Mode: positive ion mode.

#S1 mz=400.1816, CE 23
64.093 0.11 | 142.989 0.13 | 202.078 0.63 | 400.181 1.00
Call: Best ion formula, uncertain: C21H28NaO6+. What was isolated is the M+1 isotope of that ion. Estimated probability 0.51. The spectrum may be mixed. tR 3.7 min.

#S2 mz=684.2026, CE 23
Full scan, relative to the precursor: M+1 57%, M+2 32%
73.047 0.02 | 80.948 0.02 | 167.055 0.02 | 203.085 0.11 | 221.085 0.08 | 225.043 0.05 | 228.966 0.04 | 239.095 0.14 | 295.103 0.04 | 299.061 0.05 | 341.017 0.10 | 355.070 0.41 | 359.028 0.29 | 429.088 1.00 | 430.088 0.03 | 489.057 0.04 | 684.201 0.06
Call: Likely siloxane background ion. Estimated probability 0.95. tR 3.7 min.

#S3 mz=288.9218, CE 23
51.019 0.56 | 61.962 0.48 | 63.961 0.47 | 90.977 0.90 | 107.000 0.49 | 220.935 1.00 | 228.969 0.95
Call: Likely inorganic or metal-containing ion. Estimated probability 0.65. tR 3.7 min.

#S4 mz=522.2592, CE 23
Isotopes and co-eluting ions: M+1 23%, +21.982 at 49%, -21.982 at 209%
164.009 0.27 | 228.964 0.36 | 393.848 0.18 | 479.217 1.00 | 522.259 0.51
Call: C25H42NNaO7P+; most likely C25H42NO7P as [M+Na]+. No structure assigned. Likely class: Glycerophospholipids. This scan alone may not settle the call. Estimated probability 0.77. tR 3.7 min.
Peak formulas, by exact mass: 522.259: precursor; 479.217: C23H37NaO7P+ (C2H5N lost); 164.009: C2H8NNaO4P+

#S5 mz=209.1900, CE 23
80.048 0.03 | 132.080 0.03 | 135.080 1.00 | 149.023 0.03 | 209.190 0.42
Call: Best ion formula, uncertain: C14H25O+. This scan alone may not settle the call. The spectrum may be mixed. tR 3.7 min.

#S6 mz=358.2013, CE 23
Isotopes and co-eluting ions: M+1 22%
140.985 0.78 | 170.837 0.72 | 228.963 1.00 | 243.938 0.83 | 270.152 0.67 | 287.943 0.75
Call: Best ion formula, uncertain: C21H28NO4+. This scan alone may not settle the call. Some main peaks are unassigned, so the spectrum may be mixed. tR 3.7 min.

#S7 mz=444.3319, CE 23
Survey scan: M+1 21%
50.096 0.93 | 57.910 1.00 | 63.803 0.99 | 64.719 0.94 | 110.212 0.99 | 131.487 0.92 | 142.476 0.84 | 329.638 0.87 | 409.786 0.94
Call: The ion is C24H46NO6+. This scan alone may not settle the call. Some main peaks are unassigned, so the spectrum may be mixed. tR 3.7 min.

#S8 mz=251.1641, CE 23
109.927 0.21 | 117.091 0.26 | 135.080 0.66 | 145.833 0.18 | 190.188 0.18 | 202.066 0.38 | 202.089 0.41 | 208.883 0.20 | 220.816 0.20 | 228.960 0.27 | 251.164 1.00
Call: Best ion formula, uncertain: C15H23O3+. The spectrum may be mixed. tR 3.7 min.

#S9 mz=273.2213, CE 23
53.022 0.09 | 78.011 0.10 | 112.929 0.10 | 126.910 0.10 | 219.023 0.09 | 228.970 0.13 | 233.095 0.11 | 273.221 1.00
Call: Best ion formula, uncertain: C19H29O+. This scan alone may not settle the call. The spectrum may be mixed. tR 3.7 min.

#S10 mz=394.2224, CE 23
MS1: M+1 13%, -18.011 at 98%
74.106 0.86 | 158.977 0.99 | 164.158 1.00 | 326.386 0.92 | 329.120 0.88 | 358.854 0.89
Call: Best ion formula, uncertain: C21H32NO6+. This ion alone may not settle the call. Some main peaks are unassigned, so the spectrum may be mixed. tR 3.8 min.

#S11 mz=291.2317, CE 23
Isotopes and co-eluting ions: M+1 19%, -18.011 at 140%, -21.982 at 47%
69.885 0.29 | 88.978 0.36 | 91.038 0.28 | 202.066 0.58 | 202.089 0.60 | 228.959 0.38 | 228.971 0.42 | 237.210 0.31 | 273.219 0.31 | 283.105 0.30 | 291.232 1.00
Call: The ion is C19H31O2+. This scan alone may not settle the call. Some main peaks are unassigned, so the spectrum may be mixed. tR 3.8 min.

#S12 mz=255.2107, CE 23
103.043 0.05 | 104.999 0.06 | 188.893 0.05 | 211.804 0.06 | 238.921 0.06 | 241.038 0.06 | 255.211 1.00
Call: Best ion formula, uncertain: C19H27+. This ion alone may not settle the call. The spectrum may be mixed. tR 3.8 min.

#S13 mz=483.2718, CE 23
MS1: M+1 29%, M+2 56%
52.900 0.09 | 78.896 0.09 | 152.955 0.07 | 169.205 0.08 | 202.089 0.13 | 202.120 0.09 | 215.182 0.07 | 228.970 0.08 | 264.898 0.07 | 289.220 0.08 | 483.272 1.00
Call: Best ion formula, uncertain: C29H39O6+. Possibly formed in the source. tR 3.8 min.

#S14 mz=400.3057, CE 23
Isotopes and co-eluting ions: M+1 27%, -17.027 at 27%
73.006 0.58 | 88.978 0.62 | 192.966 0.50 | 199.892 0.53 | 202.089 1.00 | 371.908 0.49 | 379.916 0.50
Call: Best ion formula, uncertain: C22H42NO5+. This scan alone may not settle the call. tR 3.8 min.

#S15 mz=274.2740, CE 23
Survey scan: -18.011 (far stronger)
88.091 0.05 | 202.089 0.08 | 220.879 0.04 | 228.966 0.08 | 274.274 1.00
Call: Best ion formula, uncertain: C16H36NO2+. tR 3.8 min.

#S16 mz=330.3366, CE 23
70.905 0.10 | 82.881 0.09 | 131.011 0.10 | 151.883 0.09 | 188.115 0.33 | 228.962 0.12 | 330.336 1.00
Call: Best ion formula, uncertain: C20H44NO2+. The spectrum may be mixed. tR 3.9 min.

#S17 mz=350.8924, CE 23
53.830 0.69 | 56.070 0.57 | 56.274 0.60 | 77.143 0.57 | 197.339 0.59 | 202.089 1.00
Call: Likely inorganic or metal-containing ion. This scan alone may not settle the call. Estimated probability 0.78. tR 3.9 min.

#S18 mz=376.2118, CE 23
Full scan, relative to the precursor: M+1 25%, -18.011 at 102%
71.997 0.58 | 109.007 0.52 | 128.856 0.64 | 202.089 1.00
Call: Best ion formula, uncertain: C21H30NO5+. This scan alone may not settle the call. Some main peaks are unassigned, so the spectrum may be mixed. tR 3.9 min.

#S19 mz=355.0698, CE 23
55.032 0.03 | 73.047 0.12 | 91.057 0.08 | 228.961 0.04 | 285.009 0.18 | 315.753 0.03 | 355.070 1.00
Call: Likely siloxane background ion. Estimated probability 0.95. tR 3.9 min.

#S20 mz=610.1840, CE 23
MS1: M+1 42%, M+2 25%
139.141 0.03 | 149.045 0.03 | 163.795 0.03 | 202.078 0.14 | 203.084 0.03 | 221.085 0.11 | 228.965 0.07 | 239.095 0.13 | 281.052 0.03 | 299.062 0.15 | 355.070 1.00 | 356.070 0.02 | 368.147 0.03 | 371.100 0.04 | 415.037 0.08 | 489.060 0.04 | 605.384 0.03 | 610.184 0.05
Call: Likely siloxane background ion. Estimated probability 0.95. tR 3.9 min.

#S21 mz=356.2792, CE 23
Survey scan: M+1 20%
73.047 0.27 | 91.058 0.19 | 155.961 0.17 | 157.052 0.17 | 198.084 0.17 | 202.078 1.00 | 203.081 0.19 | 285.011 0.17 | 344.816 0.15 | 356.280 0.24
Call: Likely siloxane background ion. This scan alone may not settle the call. Estimated probability 0.93. tR 3.9 min.

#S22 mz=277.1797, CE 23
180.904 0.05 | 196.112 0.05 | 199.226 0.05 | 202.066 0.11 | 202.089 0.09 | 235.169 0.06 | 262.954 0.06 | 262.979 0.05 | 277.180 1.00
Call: Best ion formula, uncertain: C17H25O3+. This scan alone may not settle the call. tR 4.0 min.

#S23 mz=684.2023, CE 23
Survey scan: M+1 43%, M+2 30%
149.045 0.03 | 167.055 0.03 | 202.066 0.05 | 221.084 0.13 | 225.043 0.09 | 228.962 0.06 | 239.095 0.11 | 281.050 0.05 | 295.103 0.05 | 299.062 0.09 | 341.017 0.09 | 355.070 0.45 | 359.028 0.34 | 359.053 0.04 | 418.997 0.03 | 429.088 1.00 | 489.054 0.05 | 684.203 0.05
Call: Likely siloxane background ion. Estimated probability 0.95. tR 4.0 min.

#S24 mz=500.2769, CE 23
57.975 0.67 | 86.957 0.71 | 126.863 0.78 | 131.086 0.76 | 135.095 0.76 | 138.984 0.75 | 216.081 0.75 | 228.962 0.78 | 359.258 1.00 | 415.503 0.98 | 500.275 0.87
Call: A weak lead: LPE 20:5, C25H42NO7P, [M+H]+. The spectrum may be mixed. tR 4.0 min.

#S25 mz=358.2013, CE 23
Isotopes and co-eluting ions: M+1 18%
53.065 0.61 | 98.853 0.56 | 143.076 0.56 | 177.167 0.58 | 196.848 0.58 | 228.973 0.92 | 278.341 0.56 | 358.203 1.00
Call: The ion is C21H28NO4+. This scan alone may not settle the call. tR 4.1 min.

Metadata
Sample origin: Homo sapiens
Instrument: Thermo Orbitrap Exploris 240
Study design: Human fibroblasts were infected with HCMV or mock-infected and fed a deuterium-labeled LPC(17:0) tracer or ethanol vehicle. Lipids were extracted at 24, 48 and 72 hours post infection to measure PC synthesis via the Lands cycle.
This injection: treatment: mock infection; material: cultured fibroblast cells; strain: HFF-hTERT fibroblasts; time: 24 hours post infection; sample source: Primary human fibroblast cells (HFF)
Dataset: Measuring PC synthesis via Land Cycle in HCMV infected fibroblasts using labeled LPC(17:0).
